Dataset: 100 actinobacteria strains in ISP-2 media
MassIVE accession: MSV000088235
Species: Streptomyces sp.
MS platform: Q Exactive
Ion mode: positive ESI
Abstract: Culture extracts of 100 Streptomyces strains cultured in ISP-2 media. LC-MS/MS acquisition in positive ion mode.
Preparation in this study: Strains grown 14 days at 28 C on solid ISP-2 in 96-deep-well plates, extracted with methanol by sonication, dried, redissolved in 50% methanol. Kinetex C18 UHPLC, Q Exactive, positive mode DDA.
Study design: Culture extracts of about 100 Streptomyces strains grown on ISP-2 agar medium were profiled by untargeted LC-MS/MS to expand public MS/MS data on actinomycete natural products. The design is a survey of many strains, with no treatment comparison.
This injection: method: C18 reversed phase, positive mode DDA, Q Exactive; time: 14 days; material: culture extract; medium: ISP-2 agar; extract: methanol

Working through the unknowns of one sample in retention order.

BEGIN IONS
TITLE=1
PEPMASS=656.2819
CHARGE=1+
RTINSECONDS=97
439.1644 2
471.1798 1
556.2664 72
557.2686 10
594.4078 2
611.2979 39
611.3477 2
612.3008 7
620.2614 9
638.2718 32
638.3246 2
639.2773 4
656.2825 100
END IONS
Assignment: Precursor loses H2O to 638.2718, 2 H2O to 620.2614.

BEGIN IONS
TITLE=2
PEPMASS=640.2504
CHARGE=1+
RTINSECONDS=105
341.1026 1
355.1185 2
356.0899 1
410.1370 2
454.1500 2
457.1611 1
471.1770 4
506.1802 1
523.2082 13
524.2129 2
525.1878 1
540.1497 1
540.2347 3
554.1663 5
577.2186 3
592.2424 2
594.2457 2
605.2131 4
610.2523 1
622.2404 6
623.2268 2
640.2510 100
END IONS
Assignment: Ranked ion formulas (unconfirmed): C32H38N3O11+ (score 0.15, explains 96%). Precursor loses H2O to 622.2404, H2O + NH3 to 605.2131, CH2O2 to 594.2457.

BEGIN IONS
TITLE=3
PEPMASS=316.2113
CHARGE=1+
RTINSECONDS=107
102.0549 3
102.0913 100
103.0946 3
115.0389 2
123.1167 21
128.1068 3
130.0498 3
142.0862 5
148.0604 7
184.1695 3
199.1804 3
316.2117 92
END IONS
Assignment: Ion formula probably C16H30NO5+. Estimated probability 0.84.
Structure candidates for C16H29NO5 [M+H]+, most likely first: CC1(C)CC(OC(=O)CCCC(=O)O)CC(C)(C)N1CCO (in silico), p=12%; none of these, p=88%
Peak formulas, by exact mass: m/z 102.0913 C5H12NO+; m/z 123.1167 C9H15+; m/z 142.0862 C7H12NO2+; m/z 148.0604 C5H10NO4+; m/z 316.2117 precursor

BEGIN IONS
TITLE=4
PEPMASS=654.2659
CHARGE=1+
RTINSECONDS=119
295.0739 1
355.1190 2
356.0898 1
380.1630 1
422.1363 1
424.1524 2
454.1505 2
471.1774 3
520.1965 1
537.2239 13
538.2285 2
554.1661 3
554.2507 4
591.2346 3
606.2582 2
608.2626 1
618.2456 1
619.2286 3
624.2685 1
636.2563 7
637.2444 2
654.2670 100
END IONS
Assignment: Ranked ion formulas (unconfirmed): C33H40N3O11+ (score 0.34, explains 91%). Precursor loses H2O to 636.2563, H2O + NH3 to 619.2286, 2 H2O to 618.2456, CH2O2 to 608.2626.

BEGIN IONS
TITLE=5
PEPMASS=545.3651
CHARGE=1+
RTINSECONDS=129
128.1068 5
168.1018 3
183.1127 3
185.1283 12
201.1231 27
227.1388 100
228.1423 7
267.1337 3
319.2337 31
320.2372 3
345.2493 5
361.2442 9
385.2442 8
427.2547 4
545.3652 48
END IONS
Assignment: [M+H]+ of C25H48N6O7; a weak lead is CC(=O)N(O)CCCCCNC(=O)CCC(=O)NCCCCCNC(=O)CCC(=O)N(O)CCCCCN or something close to it. Estimated probability 0.52.
Structure candidates for C25H48N6O7 [M+H]+, most likely first: CC(=O)N(O)CCCCCNC(=O)CCC(=O)N(O)CCCCCNC(=O)CCC(=O)NCCCCCN, p=15%; CC(=O)NCCCCCNC(=O)CCC(=O)N(O)CCCCCNC(=O)CCC(=O)N(O)CCCCCN, p=8%; CC(=O)N(O)CCCCCNC(=O)CCC(=O)NCCCCCNC(=O)CCC(=O)N(O)CCCCCN, p=5%; none of these, p=72%
Peak formulas, by exact mass: m/z 128.1068 C7H14NO+; m/z 185.1283 C9H17N2O2+; m/z 201.1231 C9H17N2O3+; m/z 227.1388 C11H19N2O3+; m/z 319.2337 C14H31N4O4+; m/z 345.2493 C16H33N4O4+; m/z 361.2442 C16H33N4O5+; m/z 385.2442 C18H33N4O5+; m/z 427.2547 C20H35N4O6+; m/z 545.3652 precursor

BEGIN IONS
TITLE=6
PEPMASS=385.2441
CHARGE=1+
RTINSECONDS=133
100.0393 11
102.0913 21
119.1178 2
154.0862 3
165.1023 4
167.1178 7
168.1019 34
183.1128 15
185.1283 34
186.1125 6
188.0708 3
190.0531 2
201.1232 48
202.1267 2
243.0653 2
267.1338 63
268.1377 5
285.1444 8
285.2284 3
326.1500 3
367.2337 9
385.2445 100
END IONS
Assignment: C18H33N4O5+; most likely C18H32N4O5 as [M+H]+. No structure assigned. Estimated probability 0.82.
Peak formulas, by exact mass: m/z 100.0393 C4H6NO2+; m/z 102.0913 C5H12NO+; m/z 154.0862 C8H12NO2+; m/z 165.1023 C9H13N2O+; m/z 167.1178 C9H15N2O+; m/z 168.1019 C9H14NO2+; m/z 183.1128 C9H15N2O2+; m/z 185.1283 C9H17N2O2+; m/z 186.1125 C9H16NO3+; m/z 201.1232 C9H17N2O3+; m/z 267.1338 C13H19N2O4+; m/z 285.1444 C13H21N2O5+; m/z 285.2284 C14H29N4O2+; m/z 367.2337 C18H31N4O4+; m/z 385.2445 precursor

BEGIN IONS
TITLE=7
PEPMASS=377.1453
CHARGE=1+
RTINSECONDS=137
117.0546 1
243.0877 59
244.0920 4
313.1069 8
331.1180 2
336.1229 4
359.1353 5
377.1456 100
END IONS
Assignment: [M+H]+ of C17H20N4O6, probably Riboflavin, Cc1cc2nc3c(=O)[nH]c(=O)nc-3n(CC(O)C(O)C(O)CO)c2cc1C. Likely class: Pteridines and derivatives. Estimated probability 0.89.
Structure candidates for C17H20N4O6 [M+H]+, most likely first: Riboflavin, Cc1cc2nc3c(=O)[nH]c(=O)nc-3n(CC(O)C(O)C(O)CO)c2cc1C, p=89%; none of these, p=11%
Peak formulas, by exact mass: m/z 243.0877 C12H11N4O2+ (*n1c2nc(=O)[nH]c(=O)c-2nc2cc(C)c(C)cc21); m/z 359.1353 C17H19N4O5+; m/z 377.1456 precursor

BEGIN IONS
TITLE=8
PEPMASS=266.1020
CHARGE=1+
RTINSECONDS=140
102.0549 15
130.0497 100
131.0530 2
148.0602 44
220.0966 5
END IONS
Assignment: [M+H]+ of C13H15NO5, probably N-Phenylacetylglutamic acid, O=C(O)CCC(NC(=O)Cc1ccccc1)C(=O)O. Estimated probability 0.83.
Structure candidates for C13H15NO5 [M+H]+, most likely first: N-Phenylacetylglutamic acid, O=C(O)CCC(NC(=O)Cc1ccccc1)C(=O)O, p=83%; none of these, p=17%
Peak formulas, by exact mass: m/z 102.0549 C4H8NO2+; m/z 130.0497 C5H8NO3+; m/z 148.0602 C5H10NO4+ (*NC(CCC(=O)O)C(=O)O); m/z 220.0966 C12H14NO3+

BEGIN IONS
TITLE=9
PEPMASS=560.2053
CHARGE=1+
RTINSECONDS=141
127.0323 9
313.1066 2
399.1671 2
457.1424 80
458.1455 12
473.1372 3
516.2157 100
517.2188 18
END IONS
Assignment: Ranked ion formulas (unconfirmed): C27H34N3O8S+ (score 0.11, explains 82%). Precursor loses CO2 to 516.2157.

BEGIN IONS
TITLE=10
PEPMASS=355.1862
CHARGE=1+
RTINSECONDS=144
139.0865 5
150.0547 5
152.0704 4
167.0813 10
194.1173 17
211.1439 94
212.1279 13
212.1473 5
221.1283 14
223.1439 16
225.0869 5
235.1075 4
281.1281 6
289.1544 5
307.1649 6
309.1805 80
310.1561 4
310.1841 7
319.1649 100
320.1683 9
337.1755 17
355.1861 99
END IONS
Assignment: [M+H]+ of C17H26N2O6; a weak lead is CC(C)CC1C(=O)N2CCCC2C2(O)OC(C(=O)O)(C(C)C)C(=O)N12 or something close to it. Estimated probability 0.50.
Structure candidates for C17H26N2O6 [M+H]+, most likely first: CC(C)CC1C(=O)N2CCCC2C2(O)OC(C(=O)O)(C(C)C)C(=O)N12, p=27%; none of these, p=73%
Peak formulas, by exact mass: m/z 139.0865 C7H11N2O+; m/z 150.0547 C8H8NO2+; m/z 152.0704 C8H10NO2+; m/z 167.0813 C8H11N2O2+; m/z 194.1173 C11H16NO2+; m/z 211.1439 C11H19N2O2+; m/z 212.1279 C11H18NO3+; m/z 221.1283 C12H17N2O2+; m/z 223.1439 C12H19N2O2+; m/z 225.0869 C10H13N2O4+; m/z 289.1544 C16H21N2O3+; m/z 307.1649 C16H23N2O4+; m/z 309.1805 C16H25N2O4+; m/z 319.1649 C17H23N2O4+; m/z 337.1755 C17H25N2O5+; m/z 355.1861 precursor

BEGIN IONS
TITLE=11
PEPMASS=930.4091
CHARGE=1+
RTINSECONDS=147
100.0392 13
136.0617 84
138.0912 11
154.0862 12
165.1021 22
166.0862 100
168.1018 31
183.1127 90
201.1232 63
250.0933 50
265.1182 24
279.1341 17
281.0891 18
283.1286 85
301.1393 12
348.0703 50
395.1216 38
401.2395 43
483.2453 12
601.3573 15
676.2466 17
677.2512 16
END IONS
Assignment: Small ions: 165.1021 C9H13N2O+, 154.0862 C8H12NO2+, 138.0912 C8H12NO+, 136.0617 C5H6N5+, 100.0392 C4H6NO2+. Commonly read as 136.0617 (protonated adenine), though other structures fit.

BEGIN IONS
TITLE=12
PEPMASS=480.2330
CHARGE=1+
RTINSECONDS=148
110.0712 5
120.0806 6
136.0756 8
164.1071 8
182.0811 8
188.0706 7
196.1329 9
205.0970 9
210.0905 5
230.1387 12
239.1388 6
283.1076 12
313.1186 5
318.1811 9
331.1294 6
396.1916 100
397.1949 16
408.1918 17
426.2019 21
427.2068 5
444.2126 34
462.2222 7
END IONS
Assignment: Ranked ion formulas (unconfirmed): C23H34N3O8+ (score 0.68, explains 95%). The first would be C23H33N3O8 as [M+H]+. Under C23H34N3O8+: peaks explained: 462.2222 C23H32N3O7+, 444.2126 C23H30N3O6+, 426.2019 C23H28N3O5+, 408.1918 C23H26N3O4+, 396.1916 C22H26N3O4+, 331.1294 C17H19N2O5+, 318.1811 C17H24N3O3+, 239.1388 C12H19N2O3+, 230.1387 C11H20NO4+, 210.0905 C14H12NO+, 205.0970 C11H13N2O2+, 196.1329 C11H18NO2+, 188.0706 C11H10NO2+, 182.0811 C9H12NO3+, 164.1071 C10H14NO+, 136.0756 C8H10NO+, 120.0806 C8H10N+, 110.0712 C5H8N3+. Precursor loses 2 H2O to 444.2126, 3 H2O to 426.2019.

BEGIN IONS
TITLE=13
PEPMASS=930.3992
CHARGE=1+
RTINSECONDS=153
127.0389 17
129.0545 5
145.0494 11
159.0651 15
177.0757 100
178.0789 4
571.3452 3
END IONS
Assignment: Small ions: 129.0545 C6H9O3+, 127.0389 C6H7O3+.

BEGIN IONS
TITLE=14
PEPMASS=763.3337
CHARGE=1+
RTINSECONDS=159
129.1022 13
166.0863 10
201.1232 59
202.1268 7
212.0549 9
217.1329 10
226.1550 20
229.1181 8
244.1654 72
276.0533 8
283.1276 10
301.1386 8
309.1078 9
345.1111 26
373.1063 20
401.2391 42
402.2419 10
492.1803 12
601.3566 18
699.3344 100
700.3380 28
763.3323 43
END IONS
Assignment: Small ions: 129.1022 C6H13N2O+.

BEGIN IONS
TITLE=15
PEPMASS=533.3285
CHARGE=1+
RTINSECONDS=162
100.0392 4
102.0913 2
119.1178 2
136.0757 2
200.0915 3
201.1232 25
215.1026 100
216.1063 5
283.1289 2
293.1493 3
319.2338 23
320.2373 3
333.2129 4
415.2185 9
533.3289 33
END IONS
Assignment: C23H45N6O8+; most likely C23H44N6O8 as [M+H]+. No structure assigned. Estimated probability 0.99.
Structure candidates for C23H44N6O8 [M+H]+, most likely first: NCCCCCN(O)C(=O)CCC(=O)NCCCCCN(O)C(=O)CCC(=O)NCCCCC[N+](=O)[O-], p=30%; NCCCCCN(O)C(=O)CCC(O)=NCCCCCN(O)C(=O)CCC(O)=NCCCCN(O)C=O (in silico), p=4%; none of these, p=66%
Peak formulas, by exact mass: m/z 201.1232 C9H17N2O3+; m/z 215.1026 C9H15N2O4+; m/z 319.2338 C14H31N4O4+; m/z 333.2129 C14H29N4O5+; m/z 415.2185 C18H31N4O7+; m/z 533.3289 precursor

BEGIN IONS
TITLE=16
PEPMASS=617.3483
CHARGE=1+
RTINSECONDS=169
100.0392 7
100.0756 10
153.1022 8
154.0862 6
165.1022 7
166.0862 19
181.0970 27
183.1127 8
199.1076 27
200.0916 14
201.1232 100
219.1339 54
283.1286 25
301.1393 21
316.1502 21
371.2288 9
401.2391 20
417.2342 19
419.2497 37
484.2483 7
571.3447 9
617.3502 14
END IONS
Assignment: [M+H]+ of C27H48N6O10; a weak lead is O=C1CCC(=O)N(O)CCCCCNC(=O)CCC(=O)N(O)CCCCCN(O)C(=O)CCC(=O)N(O)CCCCCN1 or something close to it. Estimated probability 0.52.
Peak formulas, by exact mass: m/z 100.0392 C4H6NO2+; m/z 100.0756 C5H10NO+; m/z 153.1022 C8H13N2O+; m/z 154.0862 C8H12NO2+; m/z 165.1022 C9H13N2O+; m/z 166.0862 C9H12NO2+; m/z 181.0970 C9H13N2O2+; m/z 183.1127 C9H15N2O2+; m/z 199.1076 C9H15N2O3+; m/z 200.0916 C9H14NO4+; m/z 201.1232 C9H17N2O3+; m/z 219.1339 C9H19N2O4+; m/z 283.1286 C13H19N2O5+; m/z 316.1502 C13H22N3O6+; m/z 417.2342 C18H33N4O7+; m/z 419.2497 C18H35N4O7+; m/z 571.3447 C26H47N6O8+; m/z 617.3502 precursor

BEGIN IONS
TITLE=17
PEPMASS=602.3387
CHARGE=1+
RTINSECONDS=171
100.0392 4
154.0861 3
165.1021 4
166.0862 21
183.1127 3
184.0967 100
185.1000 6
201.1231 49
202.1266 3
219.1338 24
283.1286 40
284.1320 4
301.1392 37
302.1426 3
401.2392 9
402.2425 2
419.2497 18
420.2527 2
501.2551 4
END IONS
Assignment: [M+H]+ of C27H47N5O10; a weak lead is O=C1CCC(=O)N(O)CCCCCNC(=O)CCC(=O)N(O)CCCCCOC(=O)CCC(=O)N(O)CCCCCN1 or something close to it. Estimated probability 0.52.
Structure candidates for C27H47N5O10 [M+H]+, most likely first: O=C1CCC(=O)N(O)CCCCCNC(=O)CCC(=O)N(O)CCCCCOC(=O)CCC(=O)N(O)CCCCCN1, p=28%; none of these, p=72%
Peak formulas, by exact mass: m/z 166.0862 C9H12NO2+; m/z 184.0967 C9H14NO3+; m/z 201.1231 C9H17N2O3+; m/z 219.1338 C9H19N2O4+; m/z 283.1286 C13H19N2O5+; m/z 301.1392 C13H21N2O6+; m/z 419.2497 C18H35N4O7+

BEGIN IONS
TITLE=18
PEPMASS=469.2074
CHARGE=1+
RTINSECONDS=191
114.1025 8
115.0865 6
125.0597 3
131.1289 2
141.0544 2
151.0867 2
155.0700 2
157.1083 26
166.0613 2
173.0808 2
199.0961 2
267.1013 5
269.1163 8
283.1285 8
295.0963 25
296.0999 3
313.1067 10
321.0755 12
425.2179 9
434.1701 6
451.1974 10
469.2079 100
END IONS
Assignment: C24H29N4O6+; most likely C24H28N4O6 as [M+H]+. No structure assigned. Estimated probability 0.83.
Peak formulas, by exact mass: m/z 114.1025 C5H12N3+; m/z 115.0865 C5H11N2O+; m/z 125.0597 C7H9O2+; m/z 131.1289 C5H15N4+; m/z 141.0544 C7H9O3+; m/z 151.0867 C8H11N2O+; m/z 155.0700 C8H11O3+; m/z 157.1083 C6H13N4O+; m/z 166.0613 C7H8N3O2+; m/z 173.0808 C8H13O4+; m/z 199.0961 C10H15O4+; m/z 267.1013 C17H15O3+; m/z 269.1163 C17H17O3+; m/z 283.1285 C13H19N2O5+; m/z 295.0963 C18H15O4+; m/z 313.1067 C18H17O5+; m/z 321.0755 C19H13O5+; m/z 425.2179 C23H29N4O4+; m/z 434.1701 C24H24N3O5+; m/z 451.1974 C24H27N4O5+; m/z 469.2079 precursor

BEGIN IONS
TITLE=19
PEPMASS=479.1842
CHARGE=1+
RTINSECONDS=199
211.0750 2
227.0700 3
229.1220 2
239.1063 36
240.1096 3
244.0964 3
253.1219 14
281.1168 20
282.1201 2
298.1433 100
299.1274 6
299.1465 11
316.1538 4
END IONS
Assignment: Ranked ion formulas (unconfirmed): C23H31N2O7S+ (score 0.56, explains 100%). Under C23H31N2O7S+: peaks explained: 316.1538 C18H22NO4+, 298.1433 C18H20NO3+.

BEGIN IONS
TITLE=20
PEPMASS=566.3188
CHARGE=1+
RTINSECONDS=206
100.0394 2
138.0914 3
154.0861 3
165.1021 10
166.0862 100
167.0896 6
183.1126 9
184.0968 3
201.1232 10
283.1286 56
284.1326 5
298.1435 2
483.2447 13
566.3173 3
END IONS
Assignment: Ion formula probably C27H44N5O8+. Another ion of the same compound would help confirm this. Estimated probability 0.51.
Peak formulas, by exact mass: m/z 165.1021 C9H13N2O+; m/z 166.0862 C9H12NO2+; m/z 183.1126 C9H15N2O2+; m/z 201.1232 C9H17N2O3+; m/z 283.1286 C13H19N2O5+; m/z 483.2447 C22H35N4O8+; m/z 566.3173 precursor

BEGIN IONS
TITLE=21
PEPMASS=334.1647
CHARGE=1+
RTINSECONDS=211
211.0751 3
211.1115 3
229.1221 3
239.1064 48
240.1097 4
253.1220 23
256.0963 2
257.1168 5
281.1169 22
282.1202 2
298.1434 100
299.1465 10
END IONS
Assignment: Ion formula probably C18H24NO5+. Estimated probability 0.68.
Peak formulas, by exact mass: m/z 239.1064 C16H15O2+; m/z 253.1220 C17H17O2+; m/z 257.1168 C16H17O3+; m/z 281.1169 C18H17O3+; m/z 298.1434 C18H20NO3+

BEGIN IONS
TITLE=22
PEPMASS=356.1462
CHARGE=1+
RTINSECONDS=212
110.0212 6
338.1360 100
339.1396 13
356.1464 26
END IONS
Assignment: Ion formula probably C18H23NNaO5+. Estimated probability 0.75.
Peak formulas, by exact mass: m/z 110.0212 C3H5NNaO2+; m/z 338.1360 C18H21NNaO4+; m/z 356.1464 precursor
